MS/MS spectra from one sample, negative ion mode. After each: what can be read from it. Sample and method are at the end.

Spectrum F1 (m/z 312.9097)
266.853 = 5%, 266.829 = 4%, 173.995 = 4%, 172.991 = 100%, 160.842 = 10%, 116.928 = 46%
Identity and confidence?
Likely inorganic or metal-containing ion. Confidence 0.80. Collision energy 35.

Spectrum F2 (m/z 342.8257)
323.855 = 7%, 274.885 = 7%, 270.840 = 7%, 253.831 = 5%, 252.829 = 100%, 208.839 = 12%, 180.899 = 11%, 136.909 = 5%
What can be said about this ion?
Likely inorganic or metal-containing ion. Confidence 0.80. Collision energy 35.

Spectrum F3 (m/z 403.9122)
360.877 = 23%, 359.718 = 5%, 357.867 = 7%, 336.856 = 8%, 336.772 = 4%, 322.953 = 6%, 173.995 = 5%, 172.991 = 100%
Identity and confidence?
Likely inorganic or metal-containing ion. Confidence 0.65. Collision energy 35.

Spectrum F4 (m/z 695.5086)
695.506 = 46% [C36H67N6O7- precursor], 648.889 = 7%, 580.378 = 10%, 579.375 = 61% [C30H51N4O7-], 567.460 = 7% [C30H59N6O4-], 470.342 = 14%, 469.339 = 100% [C24H45N4O5-], 451.328 = 21% [C24H43N4O4-], 353.208 = 45% [C18H29N2O5-], 243.171 = 33% [C12H23N2O3-], 225.160 = 12% [C12H21N2O2-]
Best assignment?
Ion C36H67N6O7-, likely [M-H]- of C36H68N6O7; structure open. Confidence 0.86. Collision energy 35.
Possible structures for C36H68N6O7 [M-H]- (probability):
  NCCCCCCNC(=O)CCCCC(=O)NCCCCCCNC(=O)CCCCC(=O)NCCCCCCNC(=O)CCCCC(=O)O: 0.13
  NCCCCCC(=O)NCCCCCC(=O)NCCCCCC(=O)NCCCCCC(=O)NCCCCCC(=O)NCCCCCC(=O)O: 0.04
  something else: 0.83

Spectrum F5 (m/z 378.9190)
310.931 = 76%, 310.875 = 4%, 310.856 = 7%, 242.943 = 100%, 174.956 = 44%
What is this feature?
Likely inorganic or metal-containing ion. Confidence 0.80. Collision energy 35.

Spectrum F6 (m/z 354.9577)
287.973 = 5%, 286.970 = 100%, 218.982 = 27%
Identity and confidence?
Likely inorganic or metal-containing ion. Confidence 0.80. Collision energy 35.

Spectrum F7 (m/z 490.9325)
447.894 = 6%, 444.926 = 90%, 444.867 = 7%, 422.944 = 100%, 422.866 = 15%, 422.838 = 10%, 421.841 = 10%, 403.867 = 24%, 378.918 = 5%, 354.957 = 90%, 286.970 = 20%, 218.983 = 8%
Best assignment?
Likely inorganic or metal-containing ion. Confidence 0.80. Collision energy 35.

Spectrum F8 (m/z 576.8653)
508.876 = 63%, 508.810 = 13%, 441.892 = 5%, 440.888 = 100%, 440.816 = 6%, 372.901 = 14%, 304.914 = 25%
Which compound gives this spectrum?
Likely inorganic or metal-containing ion. Confidence 0.80. Collision energy 35.

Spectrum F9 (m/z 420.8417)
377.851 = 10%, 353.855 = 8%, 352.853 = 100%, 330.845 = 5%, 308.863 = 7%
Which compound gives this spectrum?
Likely inorganic or metal-containing ion. Confidence 0.80. Collision energy 35.

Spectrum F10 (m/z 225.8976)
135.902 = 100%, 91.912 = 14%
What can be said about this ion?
Likely inorganic or metal-containing ion. Confidence 0.65. Collision energy 35.

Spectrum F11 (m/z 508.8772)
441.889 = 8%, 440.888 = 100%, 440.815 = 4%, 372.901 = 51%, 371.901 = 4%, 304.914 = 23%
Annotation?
Likely inorganic or metal-containing ion. Confidence 0.80. Collision energy 35.

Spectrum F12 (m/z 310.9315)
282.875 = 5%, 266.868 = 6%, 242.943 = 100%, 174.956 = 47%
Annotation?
Likely inorganic or metal-containing ion. Confidence 0.80. Collision energy 35.

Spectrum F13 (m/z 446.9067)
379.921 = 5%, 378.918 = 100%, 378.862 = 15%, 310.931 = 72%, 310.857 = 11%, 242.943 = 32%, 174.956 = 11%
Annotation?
Likely inorganic or metal-containing ion. Confidence 0.80. Collision energy 35.

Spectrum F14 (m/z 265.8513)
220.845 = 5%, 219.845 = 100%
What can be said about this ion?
Likely inorganic or metal-containing ion. Confidence 0.80. Collision energy 35.

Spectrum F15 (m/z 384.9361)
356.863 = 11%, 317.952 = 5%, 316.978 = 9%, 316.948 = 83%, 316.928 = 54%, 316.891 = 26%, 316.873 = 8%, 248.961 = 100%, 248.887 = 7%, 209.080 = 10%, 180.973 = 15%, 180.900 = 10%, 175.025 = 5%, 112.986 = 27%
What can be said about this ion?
Likely inorganic or metal-containing ion. Confidence 0.80. Collision energy 35.

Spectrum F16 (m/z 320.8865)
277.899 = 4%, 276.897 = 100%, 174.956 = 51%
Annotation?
Likely inorganic or metal-containing ion. Confidence 0.80. Collision energy 35.

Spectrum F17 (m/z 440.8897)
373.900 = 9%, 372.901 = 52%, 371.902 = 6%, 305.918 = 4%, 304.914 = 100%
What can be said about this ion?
Likely inorganic or metal-containing ion. Confidence 0.80. Collision energy 35.

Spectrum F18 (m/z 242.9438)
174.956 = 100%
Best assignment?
Likely inorganic or metal-containing ion. Confidence 0.65. Collision energy 35.

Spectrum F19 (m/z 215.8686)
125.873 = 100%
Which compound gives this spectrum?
Likely inorganic or metal-containing ion. Confidence 0.65. Collision energy 35.

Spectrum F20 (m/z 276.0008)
197.047 = 8%, 196.044 = 100% [C9H10NO2S- (SO3 lost)]
What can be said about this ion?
Ion formula probably C9H10NO5S2-. Confidence 0.67. Collision energy 35.

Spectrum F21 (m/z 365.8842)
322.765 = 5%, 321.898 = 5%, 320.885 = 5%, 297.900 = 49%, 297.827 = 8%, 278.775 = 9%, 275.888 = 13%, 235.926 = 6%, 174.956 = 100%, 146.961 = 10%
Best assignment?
Likely inorganic or metal-containing ion. Confidence 0.80. Collision energy 35.

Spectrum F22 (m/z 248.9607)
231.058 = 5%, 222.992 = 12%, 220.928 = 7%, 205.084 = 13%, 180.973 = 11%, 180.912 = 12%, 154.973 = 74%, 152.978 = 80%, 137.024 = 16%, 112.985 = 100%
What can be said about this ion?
Likely inorganic or metal-containing ion. Confidence 0.80. Collision energy 35.

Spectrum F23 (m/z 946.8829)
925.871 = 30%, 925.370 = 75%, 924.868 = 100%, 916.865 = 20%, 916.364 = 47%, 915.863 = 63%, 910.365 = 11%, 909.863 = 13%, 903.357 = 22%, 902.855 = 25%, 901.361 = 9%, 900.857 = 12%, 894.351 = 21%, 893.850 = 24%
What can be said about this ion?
Ion formula probably C60H116NO6-. Much of the strong signal is not assigned to this ion. Collision energy 35.

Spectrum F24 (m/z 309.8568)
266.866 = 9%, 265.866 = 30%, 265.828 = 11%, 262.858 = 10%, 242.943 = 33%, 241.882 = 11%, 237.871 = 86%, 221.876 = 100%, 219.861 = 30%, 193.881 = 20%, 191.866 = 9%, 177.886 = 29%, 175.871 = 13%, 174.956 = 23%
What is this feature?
Likely inorganic or metal-containing ion. Confidence 0.65. Collision energy 35.

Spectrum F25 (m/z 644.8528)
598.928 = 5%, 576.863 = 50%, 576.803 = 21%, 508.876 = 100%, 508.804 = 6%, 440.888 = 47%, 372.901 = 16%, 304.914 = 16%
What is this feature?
Likely inorganic or metal-containing ion. Confidence 0.80. Collision energy 35.

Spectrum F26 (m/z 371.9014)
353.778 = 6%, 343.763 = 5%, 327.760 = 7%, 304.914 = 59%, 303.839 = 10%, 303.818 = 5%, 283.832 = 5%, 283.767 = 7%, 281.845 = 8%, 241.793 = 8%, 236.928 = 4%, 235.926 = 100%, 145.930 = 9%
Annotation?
Likely inorganic or metal-containing ion. Confidence 0.80. Collision energy 35.

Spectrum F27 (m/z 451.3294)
434.321 = 15%, 433.318 = 78% [C24H41N4O3- (H2O lost)], 367.271 = 22% [C19H35N4O3- (C5H8O lost)], 351.240 = 6% [C18H31N4O3-], 333.229 = 7% [C18H29N4O2-], 226.164 = 8%, 225.161 = 100% [C12H21N2O2-]
Best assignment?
Ion formula probably C24H43N4O4-. Confidence 0.59. Collision energy 35.

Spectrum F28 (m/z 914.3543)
897.345 = 19%, 896.342 = 100% [C44H50N9O10S- (H2O lost)], 879.326 = 13%, 878.331 = 46% [C44H48N9O9S- (2 H2O lost)], 861.306 = 5% [C44H45N8O9S- (2 H2O + NH3 lost)], 708.272 = 5%, 707.267 = 18%
Identity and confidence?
Ion formula probably C44H52N9O11S-. Confidence 0.55. Collision energy 35.
Possible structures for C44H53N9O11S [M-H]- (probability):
  CN(Cc1nc2ccccc2[nH]1)C(=O)c1ccc2c(c1)CN(CCCOCCOCCOCCCNC(=O)c1ccc(NN=Cc3ccccc3S(O)(O)O)nc1)C(=O)C(CC(=O)O)N2: 0.25
  CN(Cc1nc2ccccc2[nH]1)C(=O)c1ccc2c(c1)CN(CCCOCCOCCOCCCNC(=O)c1ccc(N=NCc3ccccc3S(O)(O)O)nc1)C(=O)C(CC(=O)O)N2: 0.09
  something else: 0.66

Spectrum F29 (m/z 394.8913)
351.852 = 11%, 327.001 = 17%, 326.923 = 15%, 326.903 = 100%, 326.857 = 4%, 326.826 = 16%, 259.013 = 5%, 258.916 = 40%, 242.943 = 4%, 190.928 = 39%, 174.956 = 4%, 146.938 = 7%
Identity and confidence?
Likely inorganic or metal-containing ion. Confidence 0.80. Collision energy 35.
